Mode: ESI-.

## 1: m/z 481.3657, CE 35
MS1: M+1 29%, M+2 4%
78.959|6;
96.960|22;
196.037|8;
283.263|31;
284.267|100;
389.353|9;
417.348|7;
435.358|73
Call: Tentative composition C27H49N2O5-. Elutes at 10.4 min.

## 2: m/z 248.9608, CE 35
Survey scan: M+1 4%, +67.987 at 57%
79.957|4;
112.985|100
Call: Likely inorganic or metal-containing ion. This scan alone may not settle the call. (p = 0.78). Elutes at 10.4 min.

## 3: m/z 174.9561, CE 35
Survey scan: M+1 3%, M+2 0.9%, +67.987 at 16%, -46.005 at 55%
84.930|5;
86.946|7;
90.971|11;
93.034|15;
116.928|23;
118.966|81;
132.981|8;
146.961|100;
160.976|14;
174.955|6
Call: Probably not a sample metabolite as such: calcium adduct ion, CaC3H3O6-. (p = 0.89). Elutes at 10.3 min.

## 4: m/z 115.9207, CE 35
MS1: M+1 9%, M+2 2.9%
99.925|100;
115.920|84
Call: Likely inorganic or metal-containing ion. This scan alone may not settle the call. (p = 0.78). Elutes at 10.3 min.

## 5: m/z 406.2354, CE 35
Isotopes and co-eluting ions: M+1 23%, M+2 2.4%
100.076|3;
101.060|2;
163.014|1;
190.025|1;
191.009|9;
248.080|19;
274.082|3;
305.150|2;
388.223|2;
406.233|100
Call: Tentative formulas, best first: C21H32N3O5- 0.71. Top candidate: [M-H]- of C21H33N3O5. If C21H32N3O5-: fragment formulas: 388.223 C21H30N3O4-, 305.150 C16H21N2O4-, 101.060 C5H9O2-, 100.076 C5H10NO-. Elutes at 10.3 min.

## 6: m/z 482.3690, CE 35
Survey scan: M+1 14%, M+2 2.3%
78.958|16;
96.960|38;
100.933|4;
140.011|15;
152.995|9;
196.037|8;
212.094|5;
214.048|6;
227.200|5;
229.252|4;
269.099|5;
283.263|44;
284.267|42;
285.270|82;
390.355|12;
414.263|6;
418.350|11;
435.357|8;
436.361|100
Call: Losses from the precursor: CH2O2 to 436.361, CH2O2 + H2O to 418.350. Elutes at 10.4 min.

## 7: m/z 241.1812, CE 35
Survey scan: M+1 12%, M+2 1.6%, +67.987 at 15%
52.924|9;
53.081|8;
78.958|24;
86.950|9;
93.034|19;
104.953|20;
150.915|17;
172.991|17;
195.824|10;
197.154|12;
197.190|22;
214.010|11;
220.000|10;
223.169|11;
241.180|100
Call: Tentative composition C14H25O3-. Elutes at 10.4 min.

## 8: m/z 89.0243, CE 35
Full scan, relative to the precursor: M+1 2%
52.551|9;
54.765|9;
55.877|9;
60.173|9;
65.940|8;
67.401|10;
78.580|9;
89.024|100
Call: Composition C3H5O3-; not identified further. This scan alone may not settle the call. Elutes at 10.3 min.

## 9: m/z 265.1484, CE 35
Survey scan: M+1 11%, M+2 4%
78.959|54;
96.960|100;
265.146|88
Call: Ion C12H25O4S-, likely [M-H]- of C12H26O4S; structure open. This scan alone may not settle the call. (p = 0.79). Elutes at 10.4 min.
Fragment ions: 96.960 HO4S-; 265.146 C12H25O4S- precursor
Candidates for C12H26O4S [M-H]-, with the chance of each: Dodecyl sulfate, CCCCCCCCCCCCOS(=O)(=O)O (0.24); dodecan-5-yl hydrogen sulfate, CCCCCCCC(CCCC)OS(=O)(=O)O (0.05); dodecan-6-yl hydrogen sulfate, CCCCCCC(CCCCC)OS(=O)(=O)O (0.04); 7-methylundecyl hydrogen sulfate, CCCCC(C)CCCCCCOS(=O)(=O)O (0.04); 2-methylundecyl hydrogen sulfate, CCCCCCCCCC(C)COS(=O)(=O)O (0.04); not listed (0.59)

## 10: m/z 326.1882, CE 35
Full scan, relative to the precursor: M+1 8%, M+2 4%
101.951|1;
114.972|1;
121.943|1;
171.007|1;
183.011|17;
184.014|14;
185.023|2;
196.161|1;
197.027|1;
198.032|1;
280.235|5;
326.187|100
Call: Composition C18H29O3S-; not identified further. The selected precursor is its M+1 isotope peak. Elutes at 10.3 min.

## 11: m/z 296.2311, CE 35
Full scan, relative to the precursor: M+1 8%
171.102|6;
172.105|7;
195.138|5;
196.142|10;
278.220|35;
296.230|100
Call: Tentative composition C18H31O3-. The selected precursor is its M+1 isotope peak. Elutes at 10.4 min.

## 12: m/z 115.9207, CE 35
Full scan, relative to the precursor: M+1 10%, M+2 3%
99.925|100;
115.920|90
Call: Likely inorganic or metal-containing ion. This scan alone may not settle the call. (p = 0.78). Elutes at 10.4 min.

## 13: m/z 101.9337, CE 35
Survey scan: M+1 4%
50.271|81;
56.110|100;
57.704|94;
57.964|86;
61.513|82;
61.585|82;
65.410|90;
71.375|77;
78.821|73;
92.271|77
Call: Likely inorganic or metal-containing ion. This scan alone may not settle the call. (p = 0.73). Elutes at 10.3 min.

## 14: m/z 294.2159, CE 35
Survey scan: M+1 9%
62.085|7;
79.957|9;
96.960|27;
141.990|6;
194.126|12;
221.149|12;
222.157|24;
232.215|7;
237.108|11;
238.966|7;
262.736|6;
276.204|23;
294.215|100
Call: Composition C18H29O3-; not identified further. The selected precursor is its M+1 isotope peak. Elutes at 10.3 min.

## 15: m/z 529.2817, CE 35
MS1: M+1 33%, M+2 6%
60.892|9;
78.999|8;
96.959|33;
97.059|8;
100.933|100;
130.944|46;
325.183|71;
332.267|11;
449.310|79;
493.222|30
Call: Tentative composition C23H46O11P-. Another ion of the same compound would help confirm this. Elutes at 10.4 min.

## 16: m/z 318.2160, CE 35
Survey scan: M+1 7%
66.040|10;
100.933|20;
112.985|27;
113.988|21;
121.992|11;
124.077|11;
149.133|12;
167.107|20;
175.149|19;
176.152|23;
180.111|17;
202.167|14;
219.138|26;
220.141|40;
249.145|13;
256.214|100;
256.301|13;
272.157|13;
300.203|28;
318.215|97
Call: Tentative composition C20H29O3-. The selected precursor is its M+1 isotope peak. Elutes at 10.3 min.

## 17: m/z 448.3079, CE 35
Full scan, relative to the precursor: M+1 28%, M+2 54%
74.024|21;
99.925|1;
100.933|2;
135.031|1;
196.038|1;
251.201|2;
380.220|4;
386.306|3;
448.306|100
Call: Likely Glycoursodeoxycholic acid, CC(CCC(=O)NCC(=O)O)C1CCC2C3C(O)CC4CC(O)CCC4(C)C3CCC12C or a close isomer (C26H43NO5, [M-H]-). (p = 0.87). Elutes at 10.2 min.
Fragment ions: 74.024 C2H4NO2-; 251.201 C16H27O2-; 386.306 C25H40NO2- (CH2O3 lost); 448.306 C26H42NO5- precursor
Candidates for C26H43NO5 [M-H]-, with the chance of each: glycodeoxycholic acid, CC(CCC(=O)NCC(=O)O)C1CCC2C3CCC4CC(O)CCC4(C)C3CC(O)C12C (0.26); Glycohyodeoxycholic acid, CC(CCC(=O)NCC(=O)O)C1CCC2C3CC(O)C4CC(O)CCC4(C)C3CCC12C (0.17); Glycoursodeoxycholic acid, CC(CCC(=O)NCC(=O)O)C1CCC2C3C(O)CC4CC(O)CCC4(C)C3CCC12C (0.11); not listed (0.46)

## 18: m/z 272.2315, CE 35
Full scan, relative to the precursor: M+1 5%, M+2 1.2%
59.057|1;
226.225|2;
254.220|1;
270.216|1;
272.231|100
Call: Composition C16H31O3-; not identified further. The selected precursor is its M+1 isotope peak. Elutes at 10.4 min.

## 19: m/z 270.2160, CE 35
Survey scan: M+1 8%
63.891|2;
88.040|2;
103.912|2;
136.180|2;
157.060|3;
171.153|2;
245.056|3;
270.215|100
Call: Tentative composition C16H29O3-. The selected precursor is its M+1 isotope peak. Elutes at 10.4 min.

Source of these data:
Sample origin: Homo sapiens
Mass spectrometer: Thermo Fusion Tribrid Orbitrap
Sample metadata: treatment: none (non-IBD control); material: colon biopsy; clinical group: non-IBD control; sample source: Biopsy; chromatography: Reversed phase; ACQUITY UPLC CSH C18 (100 x 1 mm, 1.7 um); factor: Control
Project: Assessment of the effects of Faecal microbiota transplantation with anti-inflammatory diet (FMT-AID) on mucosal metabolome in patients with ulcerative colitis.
